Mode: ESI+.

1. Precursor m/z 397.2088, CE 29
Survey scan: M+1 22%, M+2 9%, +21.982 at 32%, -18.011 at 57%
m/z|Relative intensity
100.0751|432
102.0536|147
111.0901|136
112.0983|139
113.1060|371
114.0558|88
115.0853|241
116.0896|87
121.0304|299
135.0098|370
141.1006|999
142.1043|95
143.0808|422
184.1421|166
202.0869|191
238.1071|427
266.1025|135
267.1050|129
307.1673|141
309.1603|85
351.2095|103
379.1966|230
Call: Small ions: 141.1006 C7H13N2O+, 113.1060 C6H13N2+, 100.0751 C5H10NO+. Elutes at 601 s.

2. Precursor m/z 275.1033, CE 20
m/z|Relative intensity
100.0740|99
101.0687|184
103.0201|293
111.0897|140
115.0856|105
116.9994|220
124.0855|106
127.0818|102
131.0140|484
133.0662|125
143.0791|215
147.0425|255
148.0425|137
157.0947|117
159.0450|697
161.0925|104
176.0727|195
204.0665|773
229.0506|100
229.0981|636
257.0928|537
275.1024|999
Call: Neutral losses: H2O to 257.0928, CH2O2 to 229.0981. Small ions: 115.0856 C5H11N2O+. Elutes at 603 s.

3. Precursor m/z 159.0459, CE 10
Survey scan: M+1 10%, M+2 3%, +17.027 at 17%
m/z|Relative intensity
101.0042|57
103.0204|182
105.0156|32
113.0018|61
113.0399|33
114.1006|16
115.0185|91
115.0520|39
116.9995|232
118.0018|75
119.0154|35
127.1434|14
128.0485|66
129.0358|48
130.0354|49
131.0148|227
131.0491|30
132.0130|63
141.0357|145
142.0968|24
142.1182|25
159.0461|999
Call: Neutral losses: H2O to 141.0357, C2H4 to 131.0148, CH2O to 129.0358, C3H6 to 116.9995. Candidate ion formulas, none certain: C7H11O2S+ (42% of fragment height). Assuming C7H11O2S+: assigned ions: 141.0357 C7H9OS+, 131.0148 C5H7O2S+, 129.0358 C6H9OS+, 116.9995 C4H5O2S+, 103.0204 C4H7OS+, 101.0042 C4H5OS+. Elutes at 610 s.

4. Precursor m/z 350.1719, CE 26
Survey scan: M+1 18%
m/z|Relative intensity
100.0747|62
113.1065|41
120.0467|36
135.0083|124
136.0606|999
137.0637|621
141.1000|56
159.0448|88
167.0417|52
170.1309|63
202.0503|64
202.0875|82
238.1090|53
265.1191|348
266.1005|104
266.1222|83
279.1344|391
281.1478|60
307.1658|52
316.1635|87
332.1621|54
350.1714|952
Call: Small ions: 136.0606 C5H6N5+, 100.0747 C5H10NO+. Often a marker: 136.0606 (protonated adenine); isomers are possible. Elutes at 608 s.

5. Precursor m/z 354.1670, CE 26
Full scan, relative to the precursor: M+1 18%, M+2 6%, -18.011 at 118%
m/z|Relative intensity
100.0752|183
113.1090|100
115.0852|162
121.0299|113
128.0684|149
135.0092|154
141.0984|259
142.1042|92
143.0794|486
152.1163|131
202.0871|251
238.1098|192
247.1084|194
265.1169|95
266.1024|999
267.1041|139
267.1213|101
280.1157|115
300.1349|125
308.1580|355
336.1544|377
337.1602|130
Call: Neutral losses: 3 H2O to 300.1349. Small ions: 115.0852 C5H11N2O+, 100.0752 C5H10NO+. Elutes at 603 s.

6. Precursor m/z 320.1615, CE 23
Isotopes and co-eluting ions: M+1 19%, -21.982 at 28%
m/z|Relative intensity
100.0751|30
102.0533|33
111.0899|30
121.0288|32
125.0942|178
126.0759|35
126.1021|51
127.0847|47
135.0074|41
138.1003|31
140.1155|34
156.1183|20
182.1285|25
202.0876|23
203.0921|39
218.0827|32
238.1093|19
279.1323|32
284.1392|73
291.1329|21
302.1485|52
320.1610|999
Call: Small ions: 100.0751 C5H10NO+. Elutes at 608 s.

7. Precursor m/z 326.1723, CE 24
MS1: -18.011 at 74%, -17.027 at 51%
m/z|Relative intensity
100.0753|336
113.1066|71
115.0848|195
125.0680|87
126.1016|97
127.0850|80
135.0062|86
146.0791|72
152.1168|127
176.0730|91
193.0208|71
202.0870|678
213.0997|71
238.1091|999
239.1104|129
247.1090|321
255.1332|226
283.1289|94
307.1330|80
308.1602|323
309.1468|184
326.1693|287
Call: Neutral losses: NH3 to 309.1468. Small ions: 152.1168 C8H14N3+, 126.1016 C6H12N3+, 100.0753 C5H10NO+. Elutes at 610 s.

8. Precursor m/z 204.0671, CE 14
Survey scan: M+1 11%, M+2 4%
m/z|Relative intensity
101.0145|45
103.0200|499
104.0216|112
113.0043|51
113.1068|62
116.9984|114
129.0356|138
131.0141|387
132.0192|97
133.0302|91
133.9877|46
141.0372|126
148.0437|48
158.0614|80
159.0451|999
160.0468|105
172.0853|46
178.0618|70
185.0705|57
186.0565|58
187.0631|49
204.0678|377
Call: Neutral losses: CH3NO to 159.0451, C2H5NO2 to 129.0356. Elutes at 607 s.

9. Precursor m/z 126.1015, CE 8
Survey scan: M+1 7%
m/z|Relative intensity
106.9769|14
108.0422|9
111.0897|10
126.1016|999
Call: The ion is C6H12N3+. A better scan would help confirm this. Elutes at 600 s.

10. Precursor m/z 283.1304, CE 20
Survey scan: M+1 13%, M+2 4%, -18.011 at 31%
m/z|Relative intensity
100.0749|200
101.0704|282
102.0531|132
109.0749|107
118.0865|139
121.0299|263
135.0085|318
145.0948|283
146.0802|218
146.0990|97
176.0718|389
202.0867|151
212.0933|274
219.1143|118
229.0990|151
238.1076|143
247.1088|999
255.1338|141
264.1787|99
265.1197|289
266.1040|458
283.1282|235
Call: Neutral losses: NH3 to 266.1040, H2O to 265.1197, 2 H2O to 247.1088, 3 H2O to 229.0990. Main product ions: 266.1040 C10H20NO5S+, 247.1088 C10H19N2O3S+. Ion C10H23N2O5S+, likely [M+H]+ of C10H22N2O5S; structure open. Elutes at 607 s.

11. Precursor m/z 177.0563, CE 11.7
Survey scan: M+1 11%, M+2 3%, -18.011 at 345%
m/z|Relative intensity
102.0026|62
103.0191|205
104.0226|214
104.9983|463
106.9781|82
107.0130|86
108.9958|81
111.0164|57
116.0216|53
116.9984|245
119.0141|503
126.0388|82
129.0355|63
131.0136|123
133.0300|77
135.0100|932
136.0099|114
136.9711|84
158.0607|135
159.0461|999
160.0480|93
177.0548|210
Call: Probably not a sample metabolite as such: aluminium adduct ion, AlC5H12NO4+. Elutes at 600 s.

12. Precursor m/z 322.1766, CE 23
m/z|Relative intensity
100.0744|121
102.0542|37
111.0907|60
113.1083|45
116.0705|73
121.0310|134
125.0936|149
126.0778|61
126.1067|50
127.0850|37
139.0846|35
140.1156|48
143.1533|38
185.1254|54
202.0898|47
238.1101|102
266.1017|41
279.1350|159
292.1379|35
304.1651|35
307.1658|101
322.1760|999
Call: Neutral losses: H2O to 304.1651. Small ions: 143.1533 C8H19N2+, 111.0907 C6H11N2+, 100.0744 C5H10NO+. Candidate ion formulas, none certain: C13H28N3O4S+ (52% of fragment height). Elutes at 605 s.

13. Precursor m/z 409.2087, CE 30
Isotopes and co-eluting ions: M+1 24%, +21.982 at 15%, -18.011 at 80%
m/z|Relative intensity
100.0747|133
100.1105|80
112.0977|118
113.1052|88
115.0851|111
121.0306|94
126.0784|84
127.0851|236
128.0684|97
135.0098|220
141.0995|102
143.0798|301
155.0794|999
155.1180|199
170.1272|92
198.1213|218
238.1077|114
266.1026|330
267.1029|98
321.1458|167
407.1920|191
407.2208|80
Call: Small ions: 170.1272 C8H16N3O+, 127.0851 C6H11N2O+, 100.0747 C5H10NO+. Elutes at 601 s.

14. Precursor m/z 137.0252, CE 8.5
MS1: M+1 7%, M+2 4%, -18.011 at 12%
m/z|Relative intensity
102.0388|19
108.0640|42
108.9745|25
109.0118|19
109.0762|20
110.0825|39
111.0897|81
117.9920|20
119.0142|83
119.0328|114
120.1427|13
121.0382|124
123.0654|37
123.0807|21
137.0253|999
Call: Neutral losses: H2O to 119.0142. Elutes at 605 s.

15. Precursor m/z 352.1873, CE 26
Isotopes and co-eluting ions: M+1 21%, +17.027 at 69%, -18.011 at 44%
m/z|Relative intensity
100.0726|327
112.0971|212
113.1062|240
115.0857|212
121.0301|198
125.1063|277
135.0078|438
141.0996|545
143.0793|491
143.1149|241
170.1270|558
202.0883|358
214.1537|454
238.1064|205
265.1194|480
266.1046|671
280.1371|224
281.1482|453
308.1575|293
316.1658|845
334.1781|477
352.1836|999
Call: Neutral losses: 2 H2O to 316.1658. Small ions: 170.1270 C8H16N3O+, 125.1063 C7H13N2+, 113.1062 C6H13N2+. Elutes at 600 s.

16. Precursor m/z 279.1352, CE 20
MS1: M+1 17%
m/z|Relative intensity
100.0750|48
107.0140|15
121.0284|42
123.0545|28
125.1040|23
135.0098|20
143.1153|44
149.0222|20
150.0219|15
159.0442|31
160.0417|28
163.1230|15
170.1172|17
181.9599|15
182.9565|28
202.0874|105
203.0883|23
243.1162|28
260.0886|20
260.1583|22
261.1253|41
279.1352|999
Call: Neutral losses: H2O to 261.1253. Small ions: 100.0750 C5H10NO+. Elutes at 607 s.

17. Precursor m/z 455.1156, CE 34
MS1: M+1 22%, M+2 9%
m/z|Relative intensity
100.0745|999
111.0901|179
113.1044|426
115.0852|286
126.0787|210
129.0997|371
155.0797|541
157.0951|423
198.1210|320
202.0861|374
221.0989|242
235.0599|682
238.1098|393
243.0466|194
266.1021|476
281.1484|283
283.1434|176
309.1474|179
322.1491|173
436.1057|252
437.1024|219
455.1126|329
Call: Small ions: 115.0852 C5H11N2O+, 100.0745 C5H10NO+. Elutes at 600 s.

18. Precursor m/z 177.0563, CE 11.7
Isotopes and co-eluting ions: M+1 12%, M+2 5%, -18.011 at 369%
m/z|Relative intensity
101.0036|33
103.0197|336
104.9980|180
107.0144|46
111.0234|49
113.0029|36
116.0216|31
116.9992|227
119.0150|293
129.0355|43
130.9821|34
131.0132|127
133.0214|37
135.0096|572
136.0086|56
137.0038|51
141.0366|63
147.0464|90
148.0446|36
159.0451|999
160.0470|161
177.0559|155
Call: Probably not a sample metabolite as such: aluminium adduct ion, AlC5H12NO4+. Elutes at 611 s.

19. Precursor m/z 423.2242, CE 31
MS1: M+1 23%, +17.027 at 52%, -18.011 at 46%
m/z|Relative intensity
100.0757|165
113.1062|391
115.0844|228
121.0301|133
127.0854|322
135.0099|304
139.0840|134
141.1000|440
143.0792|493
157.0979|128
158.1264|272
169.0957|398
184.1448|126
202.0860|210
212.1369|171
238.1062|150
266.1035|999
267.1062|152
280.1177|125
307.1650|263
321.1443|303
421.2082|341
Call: Small ions: 169.0957 C8H13N2O2+, 127.0854 C6H11N2O+, 113.1062 C6H13N2+. Elutes at 608 s.

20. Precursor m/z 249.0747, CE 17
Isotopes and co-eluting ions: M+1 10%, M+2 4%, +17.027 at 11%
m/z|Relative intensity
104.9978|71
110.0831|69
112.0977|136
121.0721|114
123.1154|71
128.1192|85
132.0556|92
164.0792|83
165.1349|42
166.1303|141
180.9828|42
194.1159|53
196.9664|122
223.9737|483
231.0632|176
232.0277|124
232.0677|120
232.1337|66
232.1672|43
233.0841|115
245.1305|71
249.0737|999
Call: Neutral losses: H2O to 231.0632. Elutes at 607 s.

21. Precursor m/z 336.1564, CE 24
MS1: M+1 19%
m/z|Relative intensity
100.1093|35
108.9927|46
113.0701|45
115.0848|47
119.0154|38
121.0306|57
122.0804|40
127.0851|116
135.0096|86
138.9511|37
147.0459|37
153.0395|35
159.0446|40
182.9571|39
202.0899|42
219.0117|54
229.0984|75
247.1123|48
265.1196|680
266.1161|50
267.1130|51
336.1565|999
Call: Small ions: 127.0851 C6H11N2O+, 122.0804 C4H12NO3+, 113.0701 C5H9N2O+. Candidate ion formulas, none certain: C13H26N3O5S+ (67% of fragment height). Elutes at 607 s.

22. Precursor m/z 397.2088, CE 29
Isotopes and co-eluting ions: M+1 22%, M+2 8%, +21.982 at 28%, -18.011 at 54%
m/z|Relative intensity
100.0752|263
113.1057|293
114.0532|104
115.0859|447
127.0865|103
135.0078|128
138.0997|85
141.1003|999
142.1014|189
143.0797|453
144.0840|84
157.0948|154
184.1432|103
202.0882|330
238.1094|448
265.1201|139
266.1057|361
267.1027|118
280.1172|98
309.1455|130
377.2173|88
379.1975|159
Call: Neutral losses: H2O to 379.1975. Small ions: 115.0859 C5H11N2O+, 100.0752 C5H10NO+. Elutes at 611 s.

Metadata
Species: Homo sapiens
Mass spectrometer: Agilent 6550 QTOF
Sample metadata: material: follicular fluid; method: HILIC positive mode; sample source: Follicular fluid; fertility status: Control
Project: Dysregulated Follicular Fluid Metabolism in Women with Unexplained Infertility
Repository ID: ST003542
